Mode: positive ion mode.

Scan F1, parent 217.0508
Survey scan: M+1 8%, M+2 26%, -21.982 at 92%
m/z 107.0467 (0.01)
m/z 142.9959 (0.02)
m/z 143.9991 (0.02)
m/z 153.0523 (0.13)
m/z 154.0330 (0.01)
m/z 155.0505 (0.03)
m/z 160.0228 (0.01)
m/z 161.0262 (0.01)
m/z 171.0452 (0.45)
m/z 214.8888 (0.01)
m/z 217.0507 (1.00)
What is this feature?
Best ion formula, uncertain: C7H14NaO4S+. Confidence 0.57. tR 7.5 min. CE 30.
Assigned peaks: 153.0523 C6H10NaO3+; 155.0505 C6H12NaOS+; 171.0452 C6H12NaO2S+; 217.0507 C7H14NaO4S+ (precursor)

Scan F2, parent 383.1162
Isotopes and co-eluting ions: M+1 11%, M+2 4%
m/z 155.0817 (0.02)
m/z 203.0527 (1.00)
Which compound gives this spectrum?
Best ion formula, uncertain: C12H24NaO12+. Confidence 0.82. tR 7.5 min. CE 30.
Assigned peaks: 203.0527 C6H12NaO6+

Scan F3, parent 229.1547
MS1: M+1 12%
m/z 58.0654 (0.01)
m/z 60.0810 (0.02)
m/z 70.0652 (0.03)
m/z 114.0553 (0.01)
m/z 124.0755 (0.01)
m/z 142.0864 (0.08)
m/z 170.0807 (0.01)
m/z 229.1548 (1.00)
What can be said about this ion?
[M]+ of C11H21N2O3, probably Tmap, CC(C(=O)N1CCCC1C(=O)[O-])[N+](C)(C)C. Confidence 0.71. tR 7.5 min. CE 30.
Ranked candidates for C11H20N2O3 [M]+: Tmap, CC(C(=O)N1CCCC1C(=O)[O-])[N+](C)(C)C (0.71); none of these (0.29)
Assigned peaks: 58.0654 C3H8N+; 60.0810 C3H10N+ protonated trimethylamine; 70.0652 C4H8N+ pyrrolinium (proline/pyrrolidine immonium); 114.0553 C5H8NO2+; 124.0755 C7H10NO+; 142.0864 C7H12NO2+; 170.0807 C8H12NO3+; 229.1548 C11H21N2O3+ (precursor)

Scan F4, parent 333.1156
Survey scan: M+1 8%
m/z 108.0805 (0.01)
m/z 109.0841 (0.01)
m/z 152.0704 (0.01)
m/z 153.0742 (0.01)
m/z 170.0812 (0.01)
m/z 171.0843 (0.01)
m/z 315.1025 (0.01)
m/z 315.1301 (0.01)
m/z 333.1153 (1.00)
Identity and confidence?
Best ion formula, uncertain: C12H22NaO9+. A better scan would help confirm this. tR 7.5 min. CE 30.

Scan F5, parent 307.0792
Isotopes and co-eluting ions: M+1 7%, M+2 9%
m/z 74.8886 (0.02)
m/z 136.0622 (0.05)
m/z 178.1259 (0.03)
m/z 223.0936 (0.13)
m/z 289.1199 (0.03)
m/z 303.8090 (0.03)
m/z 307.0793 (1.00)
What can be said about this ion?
Best ion formula, uncertain: C10H20KO8+. Another ion of the same compound would help confirm this. tR 7.5 min. CE 30.

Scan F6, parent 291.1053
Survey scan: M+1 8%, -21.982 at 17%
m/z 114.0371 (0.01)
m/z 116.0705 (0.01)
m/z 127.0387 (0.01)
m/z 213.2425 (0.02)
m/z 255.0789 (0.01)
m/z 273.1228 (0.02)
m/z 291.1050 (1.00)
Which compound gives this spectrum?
Ion formula C10H20NaO8+; adduct and structure open. Another ion of the same compound would help confirm this. tR 7.5 min. CE 30.

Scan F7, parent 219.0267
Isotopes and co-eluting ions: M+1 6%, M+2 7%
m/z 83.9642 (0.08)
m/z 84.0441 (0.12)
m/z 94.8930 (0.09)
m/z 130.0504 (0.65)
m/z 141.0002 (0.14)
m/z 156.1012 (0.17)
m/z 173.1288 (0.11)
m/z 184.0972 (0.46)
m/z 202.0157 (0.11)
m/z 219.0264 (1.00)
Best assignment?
By mass alone: 130.0504 C5H8NO3+, 84.0441 C4H6NO+. Possible markers: 84.0441 (glutamate or glutamine fragment). tR 7.5 min. CE 30.

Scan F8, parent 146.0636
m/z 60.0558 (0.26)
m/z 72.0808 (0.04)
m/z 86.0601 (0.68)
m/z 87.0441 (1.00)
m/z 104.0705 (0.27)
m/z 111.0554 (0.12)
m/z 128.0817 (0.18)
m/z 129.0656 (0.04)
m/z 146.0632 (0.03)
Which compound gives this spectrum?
Best ion formula, uncertain: C6H12NOS+. A better scan would help confirm this. The spectrum may be mixed. tR 7.5 min. CE 30.

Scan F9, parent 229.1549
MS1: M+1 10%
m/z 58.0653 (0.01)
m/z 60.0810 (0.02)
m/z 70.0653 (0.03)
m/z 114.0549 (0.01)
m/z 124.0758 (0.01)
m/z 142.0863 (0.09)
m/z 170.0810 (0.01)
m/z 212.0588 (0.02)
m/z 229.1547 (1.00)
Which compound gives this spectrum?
[M]+ of C11H21N2O3; best candidate, uncertain: Tmap, CC(C(=O)N1CCCC1C(=O)[O-])[N+](C)(C)C. Likely class: Carboxylic acids and derivatives. Confidence 0.70. tR 7.6 min. CE 30.
Ranked candidates for C11H20N2O3 [M]+: Tmap, CC(C(=O)N1CCCC1C(=O)[O-])[N+](C)(C)C (0.70); none of these (0.30)
Assigned peaks: 58.0653 C3H8N+; 60.0810 C3H10N+; 70.0653 C4H8N+; 114.0549 C5H8NO2+; 124.0758 C7H10NO+; 142.0863 C7H12NO2+; 170.0810 C8H12NO3+; 229.1547 C11H21N2O3+ (precursor)

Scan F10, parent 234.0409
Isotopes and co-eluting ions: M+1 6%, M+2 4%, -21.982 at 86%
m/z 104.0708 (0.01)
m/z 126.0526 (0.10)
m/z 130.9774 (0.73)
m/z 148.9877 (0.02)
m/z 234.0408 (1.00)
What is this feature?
Best ion formula, uncertain: C6H13NNaO5S+. Confidence 0.65. tR 7.6 min. CE 30.
Ranked candidates for C6H13NO5S [M+Na]+: C[N+](C)(CCS(=O)(=O)O)CC(=O)[O-] (in silico) (0.15); none of these (0.85)
Assigned peaks: 126.0526 C4H9NNaO2+; 130.9774 C2H4NaO3S+; 234.0408 C6H13NNaO5S+ (precursor)

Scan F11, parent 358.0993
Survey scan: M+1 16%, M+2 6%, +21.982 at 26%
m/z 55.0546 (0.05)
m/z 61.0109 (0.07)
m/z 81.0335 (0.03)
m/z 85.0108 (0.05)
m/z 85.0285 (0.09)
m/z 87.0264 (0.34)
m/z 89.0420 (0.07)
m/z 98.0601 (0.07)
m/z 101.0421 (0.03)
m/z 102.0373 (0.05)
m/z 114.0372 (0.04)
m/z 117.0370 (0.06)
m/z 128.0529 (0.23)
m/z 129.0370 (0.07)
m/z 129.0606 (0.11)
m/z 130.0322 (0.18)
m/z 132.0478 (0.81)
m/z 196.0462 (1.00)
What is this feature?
Tentatively CS(=O)CCCCC(=NO)SC1OC(CO)C(O)C(O)C1O or a related isomer (C12H23NO7S2, [M+H]+). Confidence 0.54. tR 7.6 min. CE 30.
Ranked candidates for C12H23NO7S2 [M+H]+: CS(=O)CCCCC(=NO)SC1OC(CO)C(O)C(O)C1O (0.40); none of these (0.60)
Assigned peaks: 55.0546 C4H7+; 61.0109 C2H5S+; 85.0108 C4H5S+; 85.0285 C4H5O2+; 87.0264 C4H7S+; 89.0420 C4H9S+; 98.0601 C5H8NO+; 102.0373 C4H8NS+; 114.0372 C5H8NS+; 117.0370 C5H9OS+; 128.0529 C6H10NS+; 129.0370 C6H9OS+; 130.0322 C5H8NOS+; 132.0478 C5H10NOS+; 196.0462 C6H14NO2S2+

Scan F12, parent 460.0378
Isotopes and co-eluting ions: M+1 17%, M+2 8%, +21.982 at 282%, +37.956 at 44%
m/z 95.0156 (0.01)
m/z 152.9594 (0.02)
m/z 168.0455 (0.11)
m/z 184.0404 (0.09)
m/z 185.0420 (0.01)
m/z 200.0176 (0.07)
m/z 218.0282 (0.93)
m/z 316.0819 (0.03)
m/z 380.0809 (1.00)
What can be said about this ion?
[M+Na]+ of C12H23NO10S3, probably Glucoraphanin, C[S+]([O-])CCCCC(=NOS(=O)(=O)O)SC1OC(CO)C(O)C(O)C1O. Confidence 0.82. tR 7.6 min. CE 30.
Ranked candidates for C12H23NO10S3 [M+Na]+: Glucoraphanin, C[S+]([O-])CCCCC(=NOS(=O)(=O)O)SC1OC(CO)C(O)C(O)C1O (0.82); none of these (0.18)
Assigned peaks: 380.0809 C12H23NNaO7S2+

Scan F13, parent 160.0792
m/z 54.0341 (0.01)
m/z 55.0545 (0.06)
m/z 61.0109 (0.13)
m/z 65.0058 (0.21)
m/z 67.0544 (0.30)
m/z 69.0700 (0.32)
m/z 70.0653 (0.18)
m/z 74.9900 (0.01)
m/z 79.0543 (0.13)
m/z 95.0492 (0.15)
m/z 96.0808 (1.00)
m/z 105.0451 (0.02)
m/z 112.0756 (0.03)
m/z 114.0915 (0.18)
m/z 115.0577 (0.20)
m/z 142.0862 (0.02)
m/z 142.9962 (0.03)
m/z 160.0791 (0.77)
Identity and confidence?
Likely formula C7H13NOS ([M+H]+, ion C7H14NOS+). Confidence 0.90. The spectrum may be mixed. tR 7.6 min. CE 30.
Ranked candidates for C7H13NOS [M+H]+: 6-methylsulfinylhexanenitrile, C[S+]([O-])CCCCCC#N (0.41); 6-(methylthio)hexanenitrile oxide, CSCCCCCC#[N+][O-] (0.09); none of these (0.50)
Assigned peaks: 55.0545 C4H7+; 61.0109 C2H5S+; 65.0058 CH5OS+; 67.0544 C5H7+; 69.0700 C5H9+; 70.0653 C4H8N+; 79.0543 C6H7+; 95.0492 C6H7O+; 96.0808 C6H10N+; 114.0915 C6H12NO+; 115.0577 C6H11S+; 160.0791 C7H14NOS+ (precursor)

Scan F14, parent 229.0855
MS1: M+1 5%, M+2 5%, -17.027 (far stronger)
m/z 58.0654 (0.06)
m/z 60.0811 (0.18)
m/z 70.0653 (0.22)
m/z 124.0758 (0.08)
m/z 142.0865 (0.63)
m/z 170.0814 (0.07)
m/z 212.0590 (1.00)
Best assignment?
Neutral losses: NH3 to 212.0590. By mass alone: 124.0758 C7H10NO+, 70.0653 C4H8N+, 60.0811 C3H10N+, 58.0654 C3H8N+. Possible markers: 70.0653 (proline immonium). tR 7.6 min. CE 30.

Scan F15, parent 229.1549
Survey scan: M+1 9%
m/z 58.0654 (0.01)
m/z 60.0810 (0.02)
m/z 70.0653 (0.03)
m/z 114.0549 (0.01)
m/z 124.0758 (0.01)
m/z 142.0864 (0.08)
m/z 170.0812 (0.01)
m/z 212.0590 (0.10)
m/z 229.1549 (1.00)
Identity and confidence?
Best ion formula, uncertain: C11H21N2O3+. Likely class: Carboxylic acids and derivatives. Confidence 0.88. tR 7.6 min. CE 30.
Ranked candidates for C11H20N2O3 [M]+: Tmap, CC(C(=O)N1CCCC1C(=O)[O-])[N+](C)(C)C (0.10); none of these (0.90)
Assigned peaks: 58.0654 C3H8N+; 60.0810 C3H10N+; 70.0653 C4H8N+; 114.0549 C5H8NO2+; 124.0758 C7H10NO+; 142.0864 C7H12NO2+; 170.0812 C8H12NO3+; 229.1549 C11H21N2O3+ (precursor)

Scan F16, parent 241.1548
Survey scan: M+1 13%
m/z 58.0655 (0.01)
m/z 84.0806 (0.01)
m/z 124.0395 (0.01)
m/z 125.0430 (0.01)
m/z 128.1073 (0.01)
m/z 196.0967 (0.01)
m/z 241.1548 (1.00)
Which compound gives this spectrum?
Best ion formula, uncertain: C12H21N2O3+. Confidence 0.57. tR 7.6 min. CE 30.
Assigned peaks: 58.0655 C3H8N+; 84.0806 C5H10N+; 124.0395 C6H6NO2+; 128.1073 C7H14NO+; 196.0967 C10H14NO3+; 241.1548 C12H21N2O3+ (precursor)

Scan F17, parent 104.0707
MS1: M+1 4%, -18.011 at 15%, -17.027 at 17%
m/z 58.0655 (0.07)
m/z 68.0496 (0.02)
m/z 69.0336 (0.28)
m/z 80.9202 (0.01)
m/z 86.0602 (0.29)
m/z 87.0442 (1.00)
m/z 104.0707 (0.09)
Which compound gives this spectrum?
[M+H]+ of C4H9NO2, probably gamma-Aminobutyric acid, NCCCC(=O)O. Confidence 0.75. tR 7.7 min. CE 30.
Ranked candidates for C4H9NO2 [M+H]+: gamma-Aminobutyric acid, NCCCC(=O)O (0.75); none of these (0.25)
Assigned peaks: 58.0655 C3H8N+; 69.0336 C4H5O+; 86.0602 C4H8NO+; 87.0442 C4H7O2+; 104.0707 C4H10NO2+ (precursor)

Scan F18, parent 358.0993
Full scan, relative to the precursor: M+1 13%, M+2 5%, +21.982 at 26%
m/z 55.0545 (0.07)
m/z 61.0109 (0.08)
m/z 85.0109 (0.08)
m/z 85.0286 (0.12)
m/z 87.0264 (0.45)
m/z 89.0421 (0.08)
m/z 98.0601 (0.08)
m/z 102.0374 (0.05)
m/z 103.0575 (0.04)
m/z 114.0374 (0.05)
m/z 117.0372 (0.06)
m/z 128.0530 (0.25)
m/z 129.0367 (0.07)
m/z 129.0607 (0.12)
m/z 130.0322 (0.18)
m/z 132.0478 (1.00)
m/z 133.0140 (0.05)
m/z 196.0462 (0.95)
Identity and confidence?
Tentatively CS(=O)CCCCC(=NO)SC1OC(CO)C(O)C(O)C1O or a related isomer (C12H23NO7S2, [M+H]+). Confidence 0.54. tR 7.7 min. CE 30.
Ranked candidates for C12H23NO7S2 [M+H]+: CS(=O)CCCCC(=NO)SC1OC(CO)C(O)C(O)C1O (0.40); none of these (0.60)
Assigned peaks: 55.0545 C4H7+; 61.0109 C2H5S+; 85.0109 C4H5S+; 85.0286 C4H5O2+; 87.0264 C4H7S+; 89.0421 C4H9S+; 98.0601 C5H8NO+; 102.0374 C4H8NS+; 103.0575 C5H11S+; 114.0374 C5H8NS+; 117.0372 C5H9OS+; 128.0530 C6H10NS+; 129.0367 C6H9OS+; 130.0322 C5H8NOS+; 132.0478 C5H10NOS+; 196.0462 C6H14NO2S2+

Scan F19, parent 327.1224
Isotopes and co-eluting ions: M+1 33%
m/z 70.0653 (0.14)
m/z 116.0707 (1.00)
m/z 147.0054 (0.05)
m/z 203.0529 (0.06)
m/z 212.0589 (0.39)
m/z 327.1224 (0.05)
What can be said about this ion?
By mass alone: 116.0707 C5H10NO2+, 70.0653 C4H8N+. tR 7.7 min. CE 30.

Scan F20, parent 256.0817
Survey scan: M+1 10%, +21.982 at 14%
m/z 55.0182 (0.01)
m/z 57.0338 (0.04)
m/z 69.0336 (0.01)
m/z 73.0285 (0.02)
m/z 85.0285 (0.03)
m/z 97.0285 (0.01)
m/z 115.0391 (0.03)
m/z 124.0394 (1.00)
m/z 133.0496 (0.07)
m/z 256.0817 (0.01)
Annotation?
[M]+ of C11H14NO6, probably ribosylnicotinic acid, O=C([O-])c1ccc[n+](C2OC(CO)C(O)C2O)c1. Confidence 0.83. tR 7.7 min. CE 30.
Ranked candidates for C11H13NO6 [M]+: ribosylnicotinic acid, O=C([O-])c1ccc[n+](C2OC(CO)C(O)C2O)c1 (0.83); none of these (0.17)
Assigned peaks: 124.0394 C6H6NO2+ (piece *[n+]1cccc(C(=O)[O-])c1); 133.0496 C5H9O4+ (piece *C1OC(CO)C(O)C1O); 256.0817 C11H14NO6+ (precursor)

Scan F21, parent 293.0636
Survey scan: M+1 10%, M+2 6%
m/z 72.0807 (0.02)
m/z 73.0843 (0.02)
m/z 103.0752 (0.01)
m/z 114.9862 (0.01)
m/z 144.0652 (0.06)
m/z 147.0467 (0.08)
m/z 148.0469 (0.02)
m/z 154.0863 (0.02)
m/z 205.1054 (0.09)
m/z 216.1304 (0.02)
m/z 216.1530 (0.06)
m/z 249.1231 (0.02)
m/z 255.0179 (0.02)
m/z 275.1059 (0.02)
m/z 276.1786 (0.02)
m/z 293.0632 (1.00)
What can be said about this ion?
Ion formula C9H18KO8+; adduct and structure open. Another ion of the same compound would help confirm this. tR 7.7 min. CE 30.

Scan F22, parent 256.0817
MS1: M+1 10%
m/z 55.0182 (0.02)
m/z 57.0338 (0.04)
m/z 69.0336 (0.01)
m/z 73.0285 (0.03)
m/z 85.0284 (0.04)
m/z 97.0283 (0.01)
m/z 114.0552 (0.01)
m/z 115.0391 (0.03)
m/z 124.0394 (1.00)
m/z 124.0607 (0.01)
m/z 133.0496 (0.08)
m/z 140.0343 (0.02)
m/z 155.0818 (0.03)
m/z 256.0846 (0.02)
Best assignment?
[M]+ of C11H14NO6, probably ribosylnicotinic acid, O=C([O-])c1ccc[n+](C2OC(CO)C(O)C2O)c1. Confidence 0.83. tR 7.7 min. CE 30.
Ranked candidates for C11H13NO6 [M]+: ribosylnicotinic acid, O=C([O-])c1ccc[n+](C2OC(CO)C(O)C2O)c1 (0.83); none of these (0.17)
Assigned peaks: 124.0394 C6H6NO2+ (piece *[n+]1cccc(C(=O)[O-])c1); 133.0496 C5H9O4+ (piece *C1OC(CO)C(O)C1O); 256.0846 C11H14NO6+ (precursor)

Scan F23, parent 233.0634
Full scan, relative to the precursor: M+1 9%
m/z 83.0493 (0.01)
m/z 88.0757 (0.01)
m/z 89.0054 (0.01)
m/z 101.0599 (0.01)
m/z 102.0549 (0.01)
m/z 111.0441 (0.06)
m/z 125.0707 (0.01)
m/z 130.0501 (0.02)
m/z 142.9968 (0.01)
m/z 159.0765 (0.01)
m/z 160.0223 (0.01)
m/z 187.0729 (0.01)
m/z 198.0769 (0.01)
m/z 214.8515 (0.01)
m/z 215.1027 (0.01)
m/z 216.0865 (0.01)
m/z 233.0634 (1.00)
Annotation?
Ion formula C7H14NaO7+; adduct and structure open. Another ion of the same compound would help confirm this. tR 7.8 min. CE 30.

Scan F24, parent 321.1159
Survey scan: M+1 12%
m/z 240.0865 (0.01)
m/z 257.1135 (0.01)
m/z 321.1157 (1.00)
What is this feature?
Best ion formula, uncertain: C11H22NaO9+. Another ion of the same compound would help confirm this. tR 7.8 min. CE 30.

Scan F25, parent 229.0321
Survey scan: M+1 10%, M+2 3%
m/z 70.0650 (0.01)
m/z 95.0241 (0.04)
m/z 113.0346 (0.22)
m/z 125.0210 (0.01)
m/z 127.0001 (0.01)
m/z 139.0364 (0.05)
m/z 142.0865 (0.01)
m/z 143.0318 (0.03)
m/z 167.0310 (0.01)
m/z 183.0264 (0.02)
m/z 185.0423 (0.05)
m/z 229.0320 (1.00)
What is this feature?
Likely formula C7H10O7 ([M+Na]+, ion C7H10NaO7+). tR 7.8 min. CE 30.

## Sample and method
Species: Arabidopsis thaliana
Instrument: Thermo Q Exactive HF hybrid Orbitrap
Sample: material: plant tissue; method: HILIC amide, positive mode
Title: Arabidopsis Nit1 knockout metabolomics
Repository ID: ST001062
